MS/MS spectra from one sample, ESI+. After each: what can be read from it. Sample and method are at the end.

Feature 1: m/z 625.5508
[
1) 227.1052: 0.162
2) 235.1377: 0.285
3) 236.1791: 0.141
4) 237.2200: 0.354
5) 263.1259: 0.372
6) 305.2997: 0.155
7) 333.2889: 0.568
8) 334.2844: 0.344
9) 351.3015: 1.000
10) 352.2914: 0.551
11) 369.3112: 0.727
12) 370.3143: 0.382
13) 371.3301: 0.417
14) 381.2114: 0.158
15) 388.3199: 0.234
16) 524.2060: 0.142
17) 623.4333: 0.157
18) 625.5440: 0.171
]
Assigned ions: 369.3112 C21H41N2O3+, 351.3015 C21H39N2O2+. Ion formula probably C37H73N2O5+. Retention 9.4 min.

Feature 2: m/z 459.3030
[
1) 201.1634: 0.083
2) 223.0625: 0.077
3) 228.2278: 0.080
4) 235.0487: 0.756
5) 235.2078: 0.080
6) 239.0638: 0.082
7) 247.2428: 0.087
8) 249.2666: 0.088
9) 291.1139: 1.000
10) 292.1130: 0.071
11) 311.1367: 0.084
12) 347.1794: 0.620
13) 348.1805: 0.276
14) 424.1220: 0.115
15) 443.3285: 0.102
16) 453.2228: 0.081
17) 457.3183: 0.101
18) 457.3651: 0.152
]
Ion formula probably C28H44O3P+. A better scan would help confirm this. Retention 9.4 min.

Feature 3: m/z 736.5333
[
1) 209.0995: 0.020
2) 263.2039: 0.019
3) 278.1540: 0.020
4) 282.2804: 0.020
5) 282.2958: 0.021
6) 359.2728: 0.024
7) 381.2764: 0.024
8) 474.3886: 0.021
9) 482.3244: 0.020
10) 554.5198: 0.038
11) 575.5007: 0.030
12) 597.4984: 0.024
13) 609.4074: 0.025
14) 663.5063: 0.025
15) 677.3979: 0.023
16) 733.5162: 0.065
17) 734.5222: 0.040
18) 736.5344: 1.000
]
Ion formula probably C40H75NNaO9+. Another ion of the same compound would help confirm this. Retention 9.5 min.

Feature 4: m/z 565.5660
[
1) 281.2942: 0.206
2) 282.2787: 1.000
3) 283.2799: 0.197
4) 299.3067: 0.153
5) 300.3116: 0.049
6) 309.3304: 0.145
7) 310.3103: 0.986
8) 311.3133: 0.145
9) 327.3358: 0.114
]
Assigned ions: 327.3358 C20H43N2O+, 310.3103 C20H40NO+, 299.3067 C18H39N2O+, 282.2787 C18H36NO+, 281.2942 C18H37N2+. [M+H]+ of C36H72N2O2; probably N-[2-(hexadecanoylamino)ethyl]octadecanamide, CCCCCCCCCCCCCCCCCC(=O)NCCNC(=O)CCCCCCCCCCCCCCC or a near isomer. Retention 9.5 min.
Candidates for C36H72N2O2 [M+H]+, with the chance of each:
- 0.73 N-[2-(hexadecanoylamino)ethyl]octadecanamide, CCCCCCCCCCCCCCCCCC(=O)NCCNC(=O)CCCCCCCCCCCCCCC
- 0.27 not listed

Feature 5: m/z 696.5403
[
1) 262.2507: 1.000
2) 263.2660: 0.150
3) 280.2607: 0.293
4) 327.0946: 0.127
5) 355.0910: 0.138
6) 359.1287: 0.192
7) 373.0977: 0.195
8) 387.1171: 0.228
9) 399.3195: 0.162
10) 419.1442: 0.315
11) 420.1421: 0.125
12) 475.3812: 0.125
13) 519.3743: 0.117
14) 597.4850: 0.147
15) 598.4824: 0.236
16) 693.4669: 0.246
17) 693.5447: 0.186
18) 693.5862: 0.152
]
Assigned ions: 598.4824 C38H64NO4+, 597.4850 C39H65O4+. Ion formula probably C40H74NO8+. Retention 9.5 min.

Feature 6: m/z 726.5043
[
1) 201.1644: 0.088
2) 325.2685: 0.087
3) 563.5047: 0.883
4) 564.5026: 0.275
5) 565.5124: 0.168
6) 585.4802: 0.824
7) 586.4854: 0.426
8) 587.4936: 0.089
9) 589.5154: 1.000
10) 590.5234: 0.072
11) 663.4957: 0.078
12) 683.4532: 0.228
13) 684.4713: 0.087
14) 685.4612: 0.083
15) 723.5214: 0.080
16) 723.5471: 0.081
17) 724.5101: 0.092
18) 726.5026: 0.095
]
Fragments: 563.5047 C36H67O4+, 201.1644 C15H21+. Ion formula probably C40H73NO8P+. Retention 9.5 min.

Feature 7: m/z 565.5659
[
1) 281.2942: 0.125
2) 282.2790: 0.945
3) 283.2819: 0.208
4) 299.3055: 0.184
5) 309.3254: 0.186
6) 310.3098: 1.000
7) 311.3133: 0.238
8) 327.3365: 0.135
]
[M+H]+ of C36H72N2O2; probably N-[2-(hexadecanoylamino)ethyl]octadecanamide, CCCCCCCCCCCCCCCCCC(=O)NCCNC(=O)CCCCCCCCCCCCCCC or a near isomer. Retention 9.6 min.
Candidates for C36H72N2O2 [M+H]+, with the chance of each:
- 0.73 N-[2-(hexadecanoylamino)ethyl]octadecanamide, CCCCCCCCCCCCCCCCCC(=O)NCCNC(=O)CCCCCCCCCCCCCCC
- 0.27 not listed

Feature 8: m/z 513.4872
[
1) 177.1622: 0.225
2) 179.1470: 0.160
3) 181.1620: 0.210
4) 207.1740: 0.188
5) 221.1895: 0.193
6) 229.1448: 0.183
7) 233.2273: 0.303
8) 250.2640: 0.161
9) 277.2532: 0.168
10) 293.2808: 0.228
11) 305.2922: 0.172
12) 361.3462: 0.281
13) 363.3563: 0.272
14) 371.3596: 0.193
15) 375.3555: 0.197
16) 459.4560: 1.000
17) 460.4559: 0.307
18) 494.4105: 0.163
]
Mass differences fit 3 H2O to 459.4560. Assigned ions: 459.4560 C32H59O+, 233.2273 C17H29+, 221.1895 C15H25O+. Ion formula C32H65O4+; adduct and structure open. Retention 9.6 min.

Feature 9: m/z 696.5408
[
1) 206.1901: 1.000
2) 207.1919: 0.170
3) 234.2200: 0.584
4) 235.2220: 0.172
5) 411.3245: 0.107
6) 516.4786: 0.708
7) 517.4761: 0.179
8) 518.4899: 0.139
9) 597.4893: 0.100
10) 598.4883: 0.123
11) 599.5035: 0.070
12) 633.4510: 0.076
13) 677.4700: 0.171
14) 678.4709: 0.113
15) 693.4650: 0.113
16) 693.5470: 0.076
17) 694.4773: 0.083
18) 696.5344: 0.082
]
Mass differences fit C6H12O6 to 516.4786. Main product ions: 517.4761 C38H61+, 516.4786 C34H62NO2+, 206.1901 C14H24N+. Probably HexCer 34:3;O2, C40H73NO8, as [M+H]+. Retention 9.6 min.

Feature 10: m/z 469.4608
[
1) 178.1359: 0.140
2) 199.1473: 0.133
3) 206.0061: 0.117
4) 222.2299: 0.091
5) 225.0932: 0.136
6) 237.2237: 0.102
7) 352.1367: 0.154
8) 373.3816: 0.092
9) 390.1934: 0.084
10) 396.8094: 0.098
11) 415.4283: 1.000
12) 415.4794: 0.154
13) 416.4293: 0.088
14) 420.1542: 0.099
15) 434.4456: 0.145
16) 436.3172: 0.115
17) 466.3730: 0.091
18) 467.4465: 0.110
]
Mass differences fit 3 H2O to 415.4283. Assigned ions: 415.4283 C30H55+, 373.3816 C27H49+. Ion formula probably C30H61O3+. Retention 9.7 min.

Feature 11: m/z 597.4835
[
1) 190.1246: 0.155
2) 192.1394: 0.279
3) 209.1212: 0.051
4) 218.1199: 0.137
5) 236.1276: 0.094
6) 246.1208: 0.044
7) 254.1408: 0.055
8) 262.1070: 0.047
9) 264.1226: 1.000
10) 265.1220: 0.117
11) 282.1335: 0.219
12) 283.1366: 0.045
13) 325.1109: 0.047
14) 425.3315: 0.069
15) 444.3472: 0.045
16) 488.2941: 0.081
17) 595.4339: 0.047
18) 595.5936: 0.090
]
Ion formula probably C34H65N2O6+. Another ion of the same compound would help confirm this. Retention 9.8 min.

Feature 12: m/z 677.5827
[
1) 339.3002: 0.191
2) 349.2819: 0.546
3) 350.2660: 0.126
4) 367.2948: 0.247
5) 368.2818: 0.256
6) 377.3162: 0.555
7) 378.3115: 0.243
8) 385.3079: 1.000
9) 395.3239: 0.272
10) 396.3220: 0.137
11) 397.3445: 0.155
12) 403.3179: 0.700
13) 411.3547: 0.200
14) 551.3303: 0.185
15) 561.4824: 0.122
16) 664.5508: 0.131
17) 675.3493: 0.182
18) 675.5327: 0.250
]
Ion formula C41H77N2O5+; adduct and structure open. A better scan would help confirm this. Retention 9.9 min.

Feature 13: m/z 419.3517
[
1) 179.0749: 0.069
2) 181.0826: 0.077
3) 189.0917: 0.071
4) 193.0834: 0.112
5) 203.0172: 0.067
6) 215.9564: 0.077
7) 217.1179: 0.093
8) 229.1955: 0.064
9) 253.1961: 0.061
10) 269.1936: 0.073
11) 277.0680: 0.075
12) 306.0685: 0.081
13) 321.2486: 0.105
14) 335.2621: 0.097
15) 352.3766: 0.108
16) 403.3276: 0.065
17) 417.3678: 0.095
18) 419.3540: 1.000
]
Main product ions: 229.1955 C17H25+, 189.0917 C12H13O2+. Ion formula probably C27H47O3+. Retention 9.9 min.

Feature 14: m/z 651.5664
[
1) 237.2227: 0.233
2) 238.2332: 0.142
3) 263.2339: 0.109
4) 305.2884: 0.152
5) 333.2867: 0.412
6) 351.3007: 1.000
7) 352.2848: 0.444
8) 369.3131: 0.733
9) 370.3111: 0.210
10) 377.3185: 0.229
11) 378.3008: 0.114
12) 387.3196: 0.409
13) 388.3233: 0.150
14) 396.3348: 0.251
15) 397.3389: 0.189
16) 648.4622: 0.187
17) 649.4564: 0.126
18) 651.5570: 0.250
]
Assigned ions: 352.2848 C21H38NO3+, 351.3007 C21H39N2O2+. Ion formula probably C39H75N2O5+. Retention 10.1 min.

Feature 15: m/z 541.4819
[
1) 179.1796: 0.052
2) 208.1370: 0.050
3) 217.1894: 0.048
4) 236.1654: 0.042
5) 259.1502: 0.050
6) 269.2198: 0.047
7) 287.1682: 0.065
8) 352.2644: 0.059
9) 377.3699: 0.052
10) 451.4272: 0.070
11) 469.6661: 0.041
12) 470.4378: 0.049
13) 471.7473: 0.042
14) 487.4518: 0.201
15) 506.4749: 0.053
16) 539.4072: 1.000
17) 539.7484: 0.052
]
Mass differences fit 3 H2O to 487.4518. Ion formula probably C33H65O5+. A better scan would help confirm this. Much of the strong signal is not assigned to this ion. Retention 10.1 min.

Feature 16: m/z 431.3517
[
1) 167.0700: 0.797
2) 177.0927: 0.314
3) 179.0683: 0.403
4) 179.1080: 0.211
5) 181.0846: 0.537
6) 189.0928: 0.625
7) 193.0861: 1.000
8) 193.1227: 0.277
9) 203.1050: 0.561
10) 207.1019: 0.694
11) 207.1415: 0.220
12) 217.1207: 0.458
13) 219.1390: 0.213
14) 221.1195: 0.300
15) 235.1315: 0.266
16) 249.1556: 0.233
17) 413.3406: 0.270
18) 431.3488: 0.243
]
Mass differences fit H2O to 413.3406. Ion formula C28H47O3+; adduct and structure open. A better scan would help confirm this. Retention 10.2 min.

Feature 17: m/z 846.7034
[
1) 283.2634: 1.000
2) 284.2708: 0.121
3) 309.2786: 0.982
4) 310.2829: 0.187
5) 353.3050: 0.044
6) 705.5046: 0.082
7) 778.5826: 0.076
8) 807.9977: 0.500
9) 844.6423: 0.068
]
Main product ions: 353.3050 C22H41O3+, 309.2786 C20H37O2+, 283.2634 C18H35O2+. Likely formula C48H92O10 ([M+NH4]+, ion C48H96NO10+). Retention 10.2 min.

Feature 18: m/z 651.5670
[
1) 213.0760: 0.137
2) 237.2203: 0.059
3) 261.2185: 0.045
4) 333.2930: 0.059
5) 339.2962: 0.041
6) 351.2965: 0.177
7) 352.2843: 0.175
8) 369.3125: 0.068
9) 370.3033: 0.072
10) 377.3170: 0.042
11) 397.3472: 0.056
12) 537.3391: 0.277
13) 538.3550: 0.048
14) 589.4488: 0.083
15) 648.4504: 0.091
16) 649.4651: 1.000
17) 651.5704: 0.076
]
Ion formula C39H75N2O5+; adduct and structure open. A better scan would help confirm this. Much of the strong signal is not assigned to this ion. Retention 10.3 min.

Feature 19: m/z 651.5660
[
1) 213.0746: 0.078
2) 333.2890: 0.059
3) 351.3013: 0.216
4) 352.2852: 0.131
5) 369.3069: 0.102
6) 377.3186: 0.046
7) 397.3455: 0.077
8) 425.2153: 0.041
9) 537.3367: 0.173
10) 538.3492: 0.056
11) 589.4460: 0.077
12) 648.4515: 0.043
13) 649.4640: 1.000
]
Ion formula C39H75N2O5+; adduct and structure open. A better scan would help confirm this. Much of the strong signal is not assigned to this ion. Retention 10.3 min.

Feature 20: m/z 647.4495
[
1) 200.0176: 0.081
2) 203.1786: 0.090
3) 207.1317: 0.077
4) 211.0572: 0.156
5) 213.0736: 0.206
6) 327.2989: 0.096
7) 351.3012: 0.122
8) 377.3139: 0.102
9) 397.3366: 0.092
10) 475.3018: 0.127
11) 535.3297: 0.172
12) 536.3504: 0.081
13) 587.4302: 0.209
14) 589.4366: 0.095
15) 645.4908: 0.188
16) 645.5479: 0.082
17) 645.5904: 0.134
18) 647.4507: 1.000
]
Mass differences fit C2H4O2 to 587.4302. Ion formula probably C36H64NaO8+. A better scan would help confirm this. Retention 10.4 min.

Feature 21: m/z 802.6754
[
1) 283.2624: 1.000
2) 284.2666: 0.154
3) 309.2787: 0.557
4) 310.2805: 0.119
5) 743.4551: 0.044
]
Ion formula probably C46H92NO9+. Retention 10.4 min.
Candidates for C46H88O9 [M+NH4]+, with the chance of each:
- 0.19 CCCCCCCCC=CCCCCCCCC(=O)OCCOCCOCCOCCOCCOCCOC(=O)CCCCCCCCCCCCCCC (in silico)
- 0.81 not listed

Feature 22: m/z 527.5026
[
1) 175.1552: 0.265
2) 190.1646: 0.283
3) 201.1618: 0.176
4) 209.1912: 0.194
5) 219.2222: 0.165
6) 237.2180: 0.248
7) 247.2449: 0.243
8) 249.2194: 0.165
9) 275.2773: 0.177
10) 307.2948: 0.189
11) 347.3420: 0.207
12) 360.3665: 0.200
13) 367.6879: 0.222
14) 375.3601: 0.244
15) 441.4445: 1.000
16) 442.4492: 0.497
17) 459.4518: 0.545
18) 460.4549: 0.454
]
Ion formula probably C33H67O4+. A better scan would help confirm this. Much of the strong signal is not assigned to this ion. Retention 10.5 min.

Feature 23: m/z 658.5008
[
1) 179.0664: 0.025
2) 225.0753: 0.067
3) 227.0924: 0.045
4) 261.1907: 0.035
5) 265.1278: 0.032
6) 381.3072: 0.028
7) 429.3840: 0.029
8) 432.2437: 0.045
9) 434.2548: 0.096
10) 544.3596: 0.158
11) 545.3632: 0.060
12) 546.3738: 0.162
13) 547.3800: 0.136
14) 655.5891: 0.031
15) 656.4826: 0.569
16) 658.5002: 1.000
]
Ion formula probably C38H69NNaO6+. Another ion of the same compound would help confirm this. Retention 10.5 min.

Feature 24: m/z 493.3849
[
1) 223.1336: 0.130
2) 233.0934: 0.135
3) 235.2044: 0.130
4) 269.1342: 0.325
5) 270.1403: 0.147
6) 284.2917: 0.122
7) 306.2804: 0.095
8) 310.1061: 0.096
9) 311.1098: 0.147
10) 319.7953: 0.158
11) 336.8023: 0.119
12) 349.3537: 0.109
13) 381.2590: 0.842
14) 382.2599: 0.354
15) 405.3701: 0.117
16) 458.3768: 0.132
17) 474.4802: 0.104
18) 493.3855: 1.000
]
Ion formula probably C28H54NaO5+. A better scan would help confirm this. Retention 10.5 min.

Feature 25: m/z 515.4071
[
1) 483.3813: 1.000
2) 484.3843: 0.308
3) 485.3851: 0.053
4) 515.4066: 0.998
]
Mass differences fit CH4O to 483.3813. Ion formula probably C33H55O4+. Possibly formed in the source. Retention 10.5 min.

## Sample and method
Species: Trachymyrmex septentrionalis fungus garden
Acquired on: maXis
This injection: material: fungus garden; extract: dichloromethane/methanol; method: C18 reversed phase, ESI, maXis Q-TOF
Project: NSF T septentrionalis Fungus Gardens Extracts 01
